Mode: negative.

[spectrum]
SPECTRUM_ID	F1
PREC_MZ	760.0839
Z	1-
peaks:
- MZ=78.9576, ab=100, label=O3P-
- MZ=92.9267, ab=61
- MZ=94.9240, ab=39
- MZ=96.9589, ab=11
- MZ=96.9682, ab=36, label=H2O4P-
- MZ=130.0854, ab=12
- MZ=134.0455, ab=24
- MZ=158.9251, ab=12
- MZ=272.9581, ab=11
- MZ=328.0464, ab=12
Call: Tentative composition C26H29N5O16P3-.

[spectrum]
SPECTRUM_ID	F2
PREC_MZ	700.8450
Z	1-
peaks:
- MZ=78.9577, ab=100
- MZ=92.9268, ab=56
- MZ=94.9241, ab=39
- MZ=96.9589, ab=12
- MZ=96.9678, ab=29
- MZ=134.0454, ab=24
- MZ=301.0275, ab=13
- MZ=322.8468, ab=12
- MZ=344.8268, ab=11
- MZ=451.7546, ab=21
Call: Not annotated.

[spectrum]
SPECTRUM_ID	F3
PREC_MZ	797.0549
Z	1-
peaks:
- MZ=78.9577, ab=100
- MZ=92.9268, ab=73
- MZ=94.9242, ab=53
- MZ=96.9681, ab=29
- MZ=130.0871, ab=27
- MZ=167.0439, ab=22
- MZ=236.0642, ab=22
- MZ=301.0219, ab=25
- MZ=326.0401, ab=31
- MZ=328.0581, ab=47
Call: Unknown.

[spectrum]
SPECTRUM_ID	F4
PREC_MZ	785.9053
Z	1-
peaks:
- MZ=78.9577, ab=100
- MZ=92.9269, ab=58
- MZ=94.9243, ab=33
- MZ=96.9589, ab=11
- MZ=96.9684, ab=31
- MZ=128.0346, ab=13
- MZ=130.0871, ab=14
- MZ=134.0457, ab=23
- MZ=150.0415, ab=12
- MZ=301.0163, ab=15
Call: No annotation.

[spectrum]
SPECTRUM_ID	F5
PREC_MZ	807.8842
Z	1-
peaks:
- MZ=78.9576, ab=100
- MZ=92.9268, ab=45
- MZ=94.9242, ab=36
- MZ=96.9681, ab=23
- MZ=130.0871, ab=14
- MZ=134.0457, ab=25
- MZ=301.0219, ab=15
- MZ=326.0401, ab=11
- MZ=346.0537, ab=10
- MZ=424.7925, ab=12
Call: Not annotated.

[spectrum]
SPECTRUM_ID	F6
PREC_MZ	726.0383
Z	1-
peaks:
- MZ=78.9577, ab=100, label=O3P-
- MZ=92.9270, ab=46
- MZ=94.9243, ab=35
- MZ=96.9589, ab=11, label=HO4S-
- MZ=96.9682, ab=26, label=H2O4P-
- MZ=134.0457, ab=11
- MZ=198.9161, ab=14
- MZ=240.9273, ab=13
- MZ=282.0379, ab=9
- MZ=401.9928, ab=11
Call: Tentative composition C18H26N5O20P2S-.

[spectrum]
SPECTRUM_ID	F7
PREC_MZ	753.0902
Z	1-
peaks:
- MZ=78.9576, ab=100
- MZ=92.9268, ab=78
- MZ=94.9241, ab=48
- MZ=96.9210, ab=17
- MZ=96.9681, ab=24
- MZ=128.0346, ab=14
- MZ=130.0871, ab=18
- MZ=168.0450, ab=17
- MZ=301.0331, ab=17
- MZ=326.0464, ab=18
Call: No annotation.

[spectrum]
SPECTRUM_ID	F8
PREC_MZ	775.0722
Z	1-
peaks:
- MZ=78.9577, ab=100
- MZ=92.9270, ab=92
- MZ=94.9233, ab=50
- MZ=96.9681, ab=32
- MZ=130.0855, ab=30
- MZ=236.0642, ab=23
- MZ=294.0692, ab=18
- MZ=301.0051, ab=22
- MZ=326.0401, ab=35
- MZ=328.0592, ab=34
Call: No annotation.

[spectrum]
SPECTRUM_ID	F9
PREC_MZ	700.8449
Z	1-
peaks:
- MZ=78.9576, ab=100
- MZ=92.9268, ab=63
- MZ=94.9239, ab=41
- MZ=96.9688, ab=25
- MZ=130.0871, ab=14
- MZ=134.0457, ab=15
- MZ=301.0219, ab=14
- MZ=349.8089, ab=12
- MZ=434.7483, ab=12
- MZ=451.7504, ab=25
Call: Unassigned.

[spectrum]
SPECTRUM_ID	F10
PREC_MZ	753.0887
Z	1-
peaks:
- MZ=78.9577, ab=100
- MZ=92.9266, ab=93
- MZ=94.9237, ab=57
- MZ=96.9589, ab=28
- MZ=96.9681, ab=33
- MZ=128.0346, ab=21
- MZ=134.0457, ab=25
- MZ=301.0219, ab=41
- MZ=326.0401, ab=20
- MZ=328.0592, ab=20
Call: Unknown.

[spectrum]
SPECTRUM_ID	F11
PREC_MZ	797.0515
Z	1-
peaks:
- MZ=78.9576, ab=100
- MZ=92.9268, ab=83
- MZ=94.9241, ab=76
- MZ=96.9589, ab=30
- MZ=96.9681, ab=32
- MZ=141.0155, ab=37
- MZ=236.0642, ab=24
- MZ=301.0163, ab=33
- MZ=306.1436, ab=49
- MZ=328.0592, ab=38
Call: No annotation.

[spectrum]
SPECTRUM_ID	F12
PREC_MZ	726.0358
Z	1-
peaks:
- MZ=78.9577, ab=100, label=O3P-
- MZ=92.9268, ab=32
- MZ=94.9240, ab=22
- MZ=96.9589, ab=13, label=HO4S-
- MZ=96.9677, ab=26
- MZ=198.9158, ab=21
- MZ=240.9273, ab=18
- MZ=282.0379, ab=13
- MZ=301.0275, ab=13
- MZ=401.9928, ab=15
Call: Tentative composition C18H26N5O20P2S-.

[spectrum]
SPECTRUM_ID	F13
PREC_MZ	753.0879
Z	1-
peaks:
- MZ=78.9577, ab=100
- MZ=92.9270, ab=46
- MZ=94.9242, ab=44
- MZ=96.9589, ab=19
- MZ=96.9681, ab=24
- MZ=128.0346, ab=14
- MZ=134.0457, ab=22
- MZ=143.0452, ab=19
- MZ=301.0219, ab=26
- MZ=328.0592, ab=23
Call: Not annotated.

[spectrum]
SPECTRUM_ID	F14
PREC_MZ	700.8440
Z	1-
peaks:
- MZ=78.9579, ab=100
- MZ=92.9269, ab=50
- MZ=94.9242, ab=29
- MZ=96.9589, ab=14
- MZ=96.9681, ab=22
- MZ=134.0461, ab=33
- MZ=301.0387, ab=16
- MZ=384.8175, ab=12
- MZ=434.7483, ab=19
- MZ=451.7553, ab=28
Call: Not annotated.

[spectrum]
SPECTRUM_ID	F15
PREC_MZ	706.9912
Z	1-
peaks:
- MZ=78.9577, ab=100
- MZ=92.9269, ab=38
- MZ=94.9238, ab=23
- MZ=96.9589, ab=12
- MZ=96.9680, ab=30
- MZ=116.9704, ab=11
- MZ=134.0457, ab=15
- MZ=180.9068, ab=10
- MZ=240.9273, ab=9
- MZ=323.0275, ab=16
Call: Not annotated.

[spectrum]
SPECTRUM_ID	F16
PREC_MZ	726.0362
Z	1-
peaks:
- MZ=78.9578, ab=100, label=O3P-
- MZ=92.9267, ab=30
- MZ=94.9242, ab=18
- MZ=96.9589, ab=13, label=HO4S-
- MZ=96.9682, ab=21, label=H2O4P-
- MZ=158.9251, ab=16
- MZ=198.9162, ab=21
- MZ=240.9273, ab=15
- MZ=282.0379, ab=13
- MZ=401.9928, ab=17
Call: Tentative composition C18H26N5O20P2S-.

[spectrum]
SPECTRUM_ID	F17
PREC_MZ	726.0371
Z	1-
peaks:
- MZ=78.9577, ab=100, label=O3P-
- MZ=92.9267, ab=26
- MZ=94.9240, ab=22
- MZ=96.9681, ab=21, label=H2O4P-
- MZ=164.0711, ab=12, label=C9H10NO2-
- MZ=240.9273, ab=12
- MZ=282.0379, ab=13
- MZ=301.0163, ab=17
- MZ=312.9485, ab=14
- MZ=402.0015, ab=13
Call: Tentative composition C18H26N5O20P2S-.

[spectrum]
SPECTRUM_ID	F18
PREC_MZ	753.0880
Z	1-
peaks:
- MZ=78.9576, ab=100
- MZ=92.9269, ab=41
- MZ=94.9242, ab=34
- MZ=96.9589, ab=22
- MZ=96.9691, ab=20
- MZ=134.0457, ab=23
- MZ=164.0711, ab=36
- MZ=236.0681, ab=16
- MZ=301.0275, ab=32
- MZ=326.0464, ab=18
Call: No annotation.

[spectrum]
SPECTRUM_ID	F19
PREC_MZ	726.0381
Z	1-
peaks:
- MZ=78.9578, ab=100, label=O3P-
- MZ=92.9271, ab=30
- MZ=94.9232, ab=18
- MZ=96.9679, ab=25, label=H2O4P-
- MZ=158.9251, ab=13
- MZ=164.0711, ab=42, label=C9H10NO2-
- MZ=198.9161, ab=14
- MZ=240.9273, ab=16
- MZ=282.0379, ab=13
- MZ=401.9928, ab=13
Call: Tentative composition C18H26N5O20P2S-.

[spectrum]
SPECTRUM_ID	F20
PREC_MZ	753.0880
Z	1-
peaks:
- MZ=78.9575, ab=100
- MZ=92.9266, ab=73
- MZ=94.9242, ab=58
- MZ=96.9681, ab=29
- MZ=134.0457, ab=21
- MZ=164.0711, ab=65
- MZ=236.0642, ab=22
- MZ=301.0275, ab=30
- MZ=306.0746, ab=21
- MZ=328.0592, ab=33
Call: No annotation.

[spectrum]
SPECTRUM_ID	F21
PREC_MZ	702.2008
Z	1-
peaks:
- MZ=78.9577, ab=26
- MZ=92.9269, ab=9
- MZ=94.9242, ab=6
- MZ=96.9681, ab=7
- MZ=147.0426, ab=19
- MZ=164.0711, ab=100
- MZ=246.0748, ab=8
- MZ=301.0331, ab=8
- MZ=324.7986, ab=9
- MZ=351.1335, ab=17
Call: Unknown.

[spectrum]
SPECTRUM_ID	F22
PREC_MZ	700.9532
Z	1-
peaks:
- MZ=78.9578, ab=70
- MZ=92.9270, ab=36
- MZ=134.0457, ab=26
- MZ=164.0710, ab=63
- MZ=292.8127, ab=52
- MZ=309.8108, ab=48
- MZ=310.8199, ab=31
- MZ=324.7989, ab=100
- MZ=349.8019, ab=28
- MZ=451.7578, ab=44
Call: Unknown.

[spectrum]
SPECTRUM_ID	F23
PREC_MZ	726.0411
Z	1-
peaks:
- MZ=78.9577, ab=100, label=O3P-
- MZ=92.9269, ab=33
- MZ=94.9242, ab=18
- MZ=96.9681, ab=26, label=H2O4P-
- MZ=134.0457, ab=11
- MZ=164.0711, ab=15, label=C9H10NO2-
- MZ=198.9191, ab=17, label=C2HO7P2-
- MZ=240.9273, ab=17
- MZ=301.0051, ab=21
- MZ=529.9423, ab=13
Call: Tentative composition C18H26N5O20P2S-.

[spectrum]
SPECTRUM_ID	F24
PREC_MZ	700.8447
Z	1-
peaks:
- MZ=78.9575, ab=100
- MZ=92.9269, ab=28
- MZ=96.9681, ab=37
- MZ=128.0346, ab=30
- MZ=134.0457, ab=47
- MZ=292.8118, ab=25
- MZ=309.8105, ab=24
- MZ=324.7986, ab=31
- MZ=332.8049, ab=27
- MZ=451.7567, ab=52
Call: No confident match or formula.

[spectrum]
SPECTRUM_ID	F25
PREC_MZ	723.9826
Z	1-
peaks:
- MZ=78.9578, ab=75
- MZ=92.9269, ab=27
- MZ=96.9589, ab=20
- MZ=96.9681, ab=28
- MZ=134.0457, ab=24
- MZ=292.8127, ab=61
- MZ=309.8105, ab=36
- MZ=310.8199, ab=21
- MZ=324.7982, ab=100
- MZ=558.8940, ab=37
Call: No confident match or formula.

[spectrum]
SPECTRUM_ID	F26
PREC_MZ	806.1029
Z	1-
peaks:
- MZ=78.9579, ab=100, label=O3P-
- MZ=88.0394, ab=10, label=C3H6NO2-
- MZ=92.9269, ab=12
- MZ=96.9589, ab=11, label=HO4S-
- MZ=96.9681, ab=15, label=H2O4P-
- MZ=134.0457, ab=15
- MZ=301.0219, ab=24
- MZ=312.9545, ab=10
- MZ=339.0774, ab=12
- MZ=483.1313, ab=10
Call: Tentative composition C23H35N7O17P3S-. This scan alone may not settle the call.
Candidates for C23H36N7O17P3S [M-H]-, with the chance of each: 0.10 CC(=O)SC=CNC(=O)CCNC(=O)C(O)C(C)(C)COP(=O)(O)OP(=O)(O)OCC1OC(n2cnc3c(N)ncnc32)C(O)C1OP(=O)(O)O; 0.03 CC(=O)SCCNC(=O)CCNC(=O)C(O)C(C)(C)COP(=O)(O)OP(=O)(O)OCC1OC(n2cnc3c(N)ncnc32)C(O)=C1OP(=O)(O)O; 0.03 C=CC(=O)SCCNC(=O)CCNC(=O)C(O)C(C)(C)OP(=O)(O)OP(=O)(O)OCC1OC(n2cnc3c(N)ncnc32)C(O)C1OP(=O)(O)O; 0.84 other

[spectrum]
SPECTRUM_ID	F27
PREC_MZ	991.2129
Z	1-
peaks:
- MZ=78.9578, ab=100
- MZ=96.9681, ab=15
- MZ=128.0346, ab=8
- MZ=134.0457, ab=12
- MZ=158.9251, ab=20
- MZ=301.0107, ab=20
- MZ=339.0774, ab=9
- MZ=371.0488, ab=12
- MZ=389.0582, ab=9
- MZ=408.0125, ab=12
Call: No annotation.

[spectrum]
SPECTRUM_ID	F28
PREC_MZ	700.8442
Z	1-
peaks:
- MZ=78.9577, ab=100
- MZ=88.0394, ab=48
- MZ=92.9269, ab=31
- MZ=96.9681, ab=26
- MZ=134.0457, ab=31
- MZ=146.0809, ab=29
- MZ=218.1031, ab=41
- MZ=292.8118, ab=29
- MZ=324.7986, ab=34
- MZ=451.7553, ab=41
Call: Not annotated.

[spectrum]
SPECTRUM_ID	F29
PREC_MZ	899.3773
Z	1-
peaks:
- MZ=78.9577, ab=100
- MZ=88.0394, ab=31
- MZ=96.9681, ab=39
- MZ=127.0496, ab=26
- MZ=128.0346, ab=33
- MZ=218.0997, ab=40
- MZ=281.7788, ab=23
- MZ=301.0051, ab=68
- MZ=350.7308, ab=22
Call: No annotation.

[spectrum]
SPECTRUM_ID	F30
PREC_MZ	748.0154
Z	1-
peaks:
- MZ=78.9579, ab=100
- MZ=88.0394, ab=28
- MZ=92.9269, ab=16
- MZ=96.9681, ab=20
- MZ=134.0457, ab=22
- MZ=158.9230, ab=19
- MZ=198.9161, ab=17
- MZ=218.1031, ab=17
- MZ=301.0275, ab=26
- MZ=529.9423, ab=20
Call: Unassigned.

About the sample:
Study organism: Rattus norvegicus
MS platform: Thermo Q Exactive HF-X Orbitrap
Method: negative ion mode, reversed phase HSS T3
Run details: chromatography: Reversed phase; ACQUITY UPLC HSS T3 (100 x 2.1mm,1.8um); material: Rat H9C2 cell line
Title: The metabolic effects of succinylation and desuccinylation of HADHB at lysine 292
